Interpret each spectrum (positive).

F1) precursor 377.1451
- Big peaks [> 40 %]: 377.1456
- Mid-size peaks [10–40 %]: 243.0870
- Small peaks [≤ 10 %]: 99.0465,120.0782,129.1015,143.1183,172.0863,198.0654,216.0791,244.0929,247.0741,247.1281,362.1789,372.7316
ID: [M+H]+ of C17H20N4O6; probably Riboflavin, Cc1cc2nc3c(=O)[nH]c(=O)nc-3n(CC(O)C(O)C(O)CO)c2cc1C or a near isomer. Class: Pteridines and derivatives. RT 2.0 min.
Ranked candidates for C17H20N4O6 [M+H]+: 0.44 Riboflavin, Cc1cc2nc3c(=O)[nH]c(=O)nc-3n(CC(O)C(O)C(O)CO)c2cc1C | 0.56 other
Assigned peaks: 129.1015 C6H13N2O+ | 143.1183 C7H15N2O+ | 172.0863 C10H10N3+ | 198.0654 C11H8N3O+ | 243.0870 C12H11N4O2+ | 377.1456 C17H21N4O6+ (precursor)

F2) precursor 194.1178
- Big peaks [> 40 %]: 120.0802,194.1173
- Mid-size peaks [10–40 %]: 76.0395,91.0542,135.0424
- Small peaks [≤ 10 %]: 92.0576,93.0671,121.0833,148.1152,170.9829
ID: Ion C11H16NO2+, likely [M+H]+ of C11H15NO2; structure open. This scan alone may not settle the call. RT 2.0 min.
Ranked candidates for C11H15NO2 [M+H]+: 0.12 Ethyl L-phenylalanate, CCOC(=O)C(N)Cc1ccccc1 | 0.03 COCCc1ccc(NC(C)=O)cc1 (in silico) | 0.85 other
Assigned peaks: 76.0395 C2H6NO2+ | 91.0542 C7H7+ | 120.0802 C8H10N+ (loss of C3H6O2) | 194.1173 C11H16NO2+ (precursor)

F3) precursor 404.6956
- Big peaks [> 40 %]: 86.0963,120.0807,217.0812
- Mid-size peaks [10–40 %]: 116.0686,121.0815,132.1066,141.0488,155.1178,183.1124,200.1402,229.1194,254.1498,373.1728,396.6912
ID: Low-mass fragments fit 155.1178 C8H15N2O+, 120.0807 C8H10N+, 86.0963 C5H12N+. Commonly read as 120.0807 (phenylalanine immonium), 86.0963 (leucine or isoleucine immonium), though other structures fit. RT 2.1 min.

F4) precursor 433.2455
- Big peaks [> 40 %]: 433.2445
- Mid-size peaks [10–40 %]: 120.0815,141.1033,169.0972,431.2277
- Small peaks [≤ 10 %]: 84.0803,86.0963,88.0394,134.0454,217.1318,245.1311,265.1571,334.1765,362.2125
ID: Low-mass fragments fit 88.0394 C3H6NO2+, 86.0963 C5H12N+, 84.0803 C5H10N+. Commonly read as 86.0963 (leucine or isoleucine immonium), 84.0803 (lysine or pipecolate immonium), though other structures fit. RT 2.1 min.

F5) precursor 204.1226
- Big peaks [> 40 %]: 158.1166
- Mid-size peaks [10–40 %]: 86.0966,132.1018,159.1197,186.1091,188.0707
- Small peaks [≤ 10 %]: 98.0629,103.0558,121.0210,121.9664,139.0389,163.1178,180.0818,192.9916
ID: Composition C9H18NO4+; not identified further. Class: Carboxylic acids and derivatives. This scan alone may not settle the call. RT 2.1 min.
Assigned peaks: 86.0966 C5H12N+ | 132.1018 C6H14NO2+ (loss of C3H4O2) | 158.1166 C8H16NO2+ (loss of CH2O2)

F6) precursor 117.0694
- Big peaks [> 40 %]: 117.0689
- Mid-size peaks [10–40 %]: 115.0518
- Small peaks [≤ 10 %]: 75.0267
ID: Composition C9H9+; not identified further. This scan alone may not settle the call. RT 2.2 min.

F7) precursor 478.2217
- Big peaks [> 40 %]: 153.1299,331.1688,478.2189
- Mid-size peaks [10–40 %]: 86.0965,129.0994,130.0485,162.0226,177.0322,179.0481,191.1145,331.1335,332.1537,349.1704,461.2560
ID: Low-mass fragments fit 86.0965 C5H12N+. Commonly read as 86.0965 (leucine or isoleucine immonium), though other structures fit. RT 2.2 min.

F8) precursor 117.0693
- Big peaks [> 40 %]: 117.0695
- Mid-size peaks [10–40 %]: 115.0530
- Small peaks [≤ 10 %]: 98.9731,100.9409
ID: Composition C9H9+; not identified further. This scan alone may not settle the call. RT 2.2 min.

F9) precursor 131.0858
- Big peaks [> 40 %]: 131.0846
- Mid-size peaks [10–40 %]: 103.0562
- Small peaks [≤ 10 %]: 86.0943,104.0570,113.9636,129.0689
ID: Composition C10H11+; not identified further. This scan alone may not settle the call. RT 2.2 min.

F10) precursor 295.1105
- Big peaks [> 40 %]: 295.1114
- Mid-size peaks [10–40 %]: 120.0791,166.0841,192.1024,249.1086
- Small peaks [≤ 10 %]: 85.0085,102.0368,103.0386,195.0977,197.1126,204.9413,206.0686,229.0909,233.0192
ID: Ion formula probably C14H19N2O3S+. This scan alone may not settle the call. RT 2.3 min.

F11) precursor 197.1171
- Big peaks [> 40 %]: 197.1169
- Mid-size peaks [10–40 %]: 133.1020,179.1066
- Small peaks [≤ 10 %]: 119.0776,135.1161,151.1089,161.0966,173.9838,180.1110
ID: Likely Loliolide, CC1(C)CC(O)CC2(C)OC(=O)C=C12 (C11H16O3, [M+H]+). This scan alone may not settle the call. RT 2.3 min.
Ranked candidates for C11H16O3 [M+H]+: 0.81 Loliolide, CC1(C)CC(O)CC2(C)OC(=O)C=C12 | 0.19 other
Assigned peaks: 135.1161 C10H15+ (loss of CH2O3) | 161.0966 C11H13O+ (loss of 2 H2O) | 179.1066 C11H15O2+ (loss of H2O) | 197.1169 C11H17O3+ (precursor)

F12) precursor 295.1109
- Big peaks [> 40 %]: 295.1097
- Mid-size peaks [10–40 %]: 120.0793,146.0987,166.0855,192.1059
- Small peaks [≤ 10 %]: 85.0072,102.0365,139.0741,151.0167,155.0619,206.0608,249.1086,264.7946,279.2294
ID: Ion formula probably C14H19N2O3S+. RT 2.3 min.

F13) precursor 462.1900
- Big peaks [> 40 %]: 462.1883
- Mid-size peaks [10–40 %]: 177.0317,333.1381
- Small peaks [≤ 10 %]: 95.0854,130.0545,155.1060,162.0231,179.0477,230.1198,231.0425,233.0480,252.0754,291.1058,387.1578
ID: Ion C19H32N3O8S+, likely [M+H]+ of C19H31N3O8S; structure open. This scan alone may not settle the call. RT 2.3 min.
Assigned peaks: 95.0854 C7H11+ | 155.1060 C9H15O2+ | 230.1198 C11H20NO2S+ | 233.0480 C9H13O5S+ | 252.0754 C14H10N3O2+ | 291.1058 C12H19O8+ | 333.1381 C18H23NO3S+• | 387.1578 C17H27N2O6S+ (loss of C2H5NO2) | 462.1883 C19H32N3O8S+ (precursor)

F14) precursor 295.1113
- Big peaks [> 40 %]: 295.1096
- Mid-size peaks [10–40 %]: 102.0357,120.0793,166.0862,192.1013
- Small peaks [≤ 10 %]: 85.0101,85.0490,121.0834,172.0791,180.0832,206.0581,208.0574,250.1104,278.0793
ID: Ion formula probably C14H19N2O3S+. RT 2.3 min.

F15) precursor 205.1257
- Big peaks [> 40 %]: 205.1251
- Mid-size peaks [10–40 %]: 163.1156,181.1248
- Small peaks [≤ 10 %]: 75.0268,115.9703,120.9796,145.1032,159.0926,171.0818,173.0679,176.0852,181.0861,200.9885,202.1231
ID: Ion formula probably C10H21O2S+. This scan alone may not settle the call. RT 2.5 min.

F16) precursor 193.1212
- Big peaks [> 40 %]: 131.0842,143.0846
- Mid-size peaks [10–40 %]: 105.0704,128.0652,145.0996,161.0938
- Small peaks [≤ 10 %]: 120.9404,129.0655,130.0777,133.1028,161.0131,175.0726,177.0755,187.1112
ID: Composition C12H17O2+; not identified further. This scan alone may not settle the call. RT 2.6 min.
Ranked candidates for C12H16O2 [M+H]+: 0.11 5,5-dimethoxytricyclo[5.2.1.02,6]deca-3,8-diene, COC1(OC)C=CC2C3C=CC(C3)C21 | 0.89 other
Assigned peaks: 105.0704 C8H9+ (loss of C4H8O2) | 131.0842 C10H11+ (loss of C2H6O2) | 143.0846 C11H11+ (loss of CH6O2)

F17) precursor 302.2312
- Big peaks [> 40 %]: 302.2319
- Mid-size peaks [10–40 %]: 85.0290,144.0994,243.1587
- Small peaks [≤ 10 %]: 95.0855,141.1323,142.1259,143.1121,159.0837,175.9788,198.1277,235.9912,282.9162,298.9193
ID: Composition C16H32NO4+; not identified further. This scan alone may not settle the call. RT 2.7 min.

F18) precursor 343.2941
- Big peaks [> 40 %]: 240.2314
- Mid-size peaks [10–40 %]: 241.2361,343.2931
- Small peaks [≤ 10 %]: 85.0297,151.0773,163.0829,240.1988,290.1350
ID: Ion formula probably C19H39N2O3+. RT 3.0 min.
Assigned peaks: 240.2314 C15H30NO+ | 343.2931 C19H39N2O3+ (precursor)

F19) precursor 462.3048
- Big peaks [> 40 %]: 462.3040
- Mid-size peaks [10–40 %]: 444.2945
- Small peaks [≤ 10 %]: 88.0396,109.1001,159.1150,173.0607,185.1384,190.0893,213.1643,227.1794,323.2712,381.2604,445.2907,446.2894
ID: Ion formula probably C27H44NO3S+. This scan alone may not settle the call. RT 3.2 min.

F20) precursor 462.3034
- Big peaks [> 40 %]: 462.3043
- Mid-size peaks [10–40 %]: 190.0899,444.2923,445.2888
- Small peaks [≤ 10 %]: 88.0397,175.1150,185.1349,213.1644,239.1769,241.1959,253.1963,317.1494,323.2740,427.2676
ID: Ion formula probably C27H44NO3S+. This scan alone may not settle the call. RT 3.2 min.

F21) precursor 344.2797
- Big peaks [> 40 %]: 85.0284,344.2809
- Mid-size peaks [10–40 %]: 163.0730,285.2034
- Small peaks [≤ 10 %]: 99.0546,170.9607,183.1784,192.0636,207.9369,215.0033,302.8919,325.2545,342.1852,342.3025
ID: Low-mass fragments fit 99.0546 C4H7N2O+, 85.0284 C4H5O2+. RT 3.3 min.

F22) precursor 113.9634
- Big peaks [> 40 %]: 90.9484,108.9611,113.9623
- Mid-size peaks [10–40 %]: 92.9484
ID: Reads as inorganic or metal-containing ion. RT 3.3 min.

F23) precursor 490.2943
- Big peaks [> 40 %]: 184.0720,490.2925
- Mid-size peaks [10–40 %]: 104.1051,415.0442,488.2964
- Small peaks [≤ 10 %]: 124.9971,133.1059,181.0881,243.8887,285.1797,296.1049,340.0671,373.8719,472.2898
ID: A weak lead: LPC 16:3, C24H44NO7P, [M+H]+. RT 3.3 min.
Assigned peaks: 184.0720 C5H15NO4P+ | 490.2925 C24H45NO7P+ (precursor)

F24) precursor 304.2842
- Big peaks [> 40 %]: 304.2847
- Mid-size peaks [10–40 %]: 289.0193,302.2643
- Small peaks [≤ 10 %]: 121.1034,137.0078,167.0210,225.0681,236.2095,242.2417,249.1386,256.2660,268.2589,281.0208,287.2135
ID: Ion formula probably C17H38NO3+. This scan alone may not settle the call. RT 3.3 min.

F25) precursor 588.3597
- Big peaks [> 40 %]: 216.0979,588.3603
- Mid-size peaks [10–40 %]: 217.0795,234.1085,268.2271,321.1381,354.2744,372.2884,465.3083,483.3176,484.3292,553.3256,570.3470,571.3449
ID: Ion C27H50N5O9+, likely [M+H]+ of C27H49N5O9; structure open. RT 3.4 min.
Ranked candidates for C27H49N5O9 [M+H]+: 0.10 CCCCCCCCCCCCCC(=O)NCC(=O)NC(CO)C(=O)NC(CCC(N)=O)C(=O)NC(CO)C(=O)O (in silico) | 0.90 other
Assigned peaks: 216.0979 C8H14N3O4+ | 217.0795 C6H11N5O4+• | 234.1085 C8H16N3O5+ | 268.2271 C16H30NO2+ | 354.2744 C19H36N3O3+ | 372.2884 C24H38NO2+ | 483.3176 C24H43N4O6+ | 570.3470 C27H48N5O8+ (loss of H2O) | 588.3603 C27H50N5O9+ (precursor)

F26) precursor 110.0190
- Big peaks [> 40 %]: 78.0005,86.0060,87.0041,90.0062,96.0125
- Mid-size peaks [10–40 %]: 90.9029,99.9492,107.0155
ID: Likely magnesium adduct ion: MgC2H7O2Na+. This scan alone may not settle the call. RT 3.4 min.

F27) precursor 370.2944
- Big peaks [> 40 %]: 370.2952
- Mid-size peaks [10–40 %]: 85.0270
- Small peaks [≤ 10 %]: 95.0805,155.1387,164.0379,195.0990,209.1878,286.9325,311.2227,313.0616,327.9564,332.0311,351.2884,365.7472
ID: Composition C21H40NO4+; not identified further. RT 3.5 min.

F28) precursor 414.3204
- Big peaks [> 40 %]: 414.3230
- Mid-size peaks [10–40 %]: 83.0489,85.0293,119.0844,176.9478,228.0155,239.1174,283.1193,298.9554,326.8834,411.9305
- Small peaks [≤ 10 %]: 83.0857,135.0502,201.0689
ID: Low-mass fragments fit 83.0857 C6H11+, 83.0489 C5H7O+. RT 3.5 min.

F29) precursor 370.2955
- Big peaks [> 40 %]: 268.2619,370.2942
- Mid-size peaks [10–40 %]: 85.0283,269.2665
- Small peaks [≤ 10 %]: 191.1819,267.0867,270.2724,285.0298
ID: Composition C21H40NO4+; not identified further. This scan alone may not settle the call. RT 3.5 min.
Assigned peaks: 85.0283 C4H5O2+ | 268.2619 C17H34NO+ | 370.2942 C21H40NO4+ (precursor)

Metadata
Organism or sample type: Mus musculus
Mass spectrometer: maXis
Health: autism spectrum disorder model
Study: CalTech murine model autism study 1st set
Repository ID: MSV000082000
